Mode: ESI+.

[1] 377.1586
95.050 4 C6H7O+
105.070 3 C8H9+
107.086 5 C8H11+
109.065 4 C7H9O+
119.086 5 C9H11+
133.101 4 C10H13+
145.101 4 C11H13+
147.081 3 C10H11O+
151.076 3 C9H11O2+
157.101 3 C12H13+
163.076 3 C10H11O2+
177.091 4 C11H13O2+
225.128 4 C16H17O+ loss of C4H8O6
243.138 6 C16H19O2+ loss of C4H6O5
271.133 4 C17H19O3+ loss of C3H6O4
285.149 4 C18H21O3+ loss of C2H4O4
313.146 6
313.181 4
315.159 4
317.141 4
331.155 5 C19H23O5+ loss of CH2O2
345.134 9 C19H21O6+ loss of CH4O
345.172 4
359.106 7
359.150 14 C20H23O6+ loss of H2O
359.195 6
360.148 4
377.159 100 C20H25O7+ (precursor)
Assignment: Best ion formula, uncertain: C20H25O7+. (p = 0.55). RT = 59 s

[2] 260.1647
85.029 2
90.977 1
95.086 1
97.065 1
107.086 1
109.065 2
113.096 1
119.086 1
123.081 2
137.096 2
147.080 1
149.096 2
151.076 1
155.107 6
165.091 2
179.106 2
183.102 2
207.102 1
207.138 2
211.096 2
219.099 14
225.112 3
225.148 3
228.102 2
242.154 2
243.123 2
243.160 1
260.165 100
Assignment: Best ion formula, uncertain: C16H22NO2+. RT = 58 s

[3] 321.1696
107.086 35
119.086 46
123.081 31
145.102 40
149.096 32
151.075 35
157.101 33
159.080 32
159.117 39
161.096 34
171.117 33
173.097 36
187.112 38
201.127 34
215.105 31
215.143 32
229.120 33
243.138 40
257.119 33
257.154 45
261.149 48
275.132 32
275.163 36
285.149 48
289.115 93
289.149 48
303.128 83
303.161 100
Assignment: Precursor loses H2O to 303.161, 2 H2O to 285.149, C2H4O2 to 261.149, CH2O2 + H2O to 257.154. Fragments with one fitting formula: 171.117 C13H15+, 157.101 C12H13+, 149.096 C10H13O+, 145.102 C11H13+, 123.081 C8H11O+, 119.086 C9H11+, 107.086 C8H11+. RT = 59 s

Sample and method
Source given for the study: environmental samples
Mass spectrometer: Q Exactive
Preparation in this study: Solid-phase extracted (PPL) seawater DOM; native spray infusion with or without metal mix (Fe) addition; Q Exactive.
Method: native electrospray, Q Exactive
Setting: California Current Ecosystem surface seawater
Material: surface seawater DOM (PPL extract)
Treatment: metal mix added
Data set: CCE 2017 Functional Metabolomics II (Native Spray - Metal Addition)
Keywords: DOM, Native ESI, Functional Metabolomics
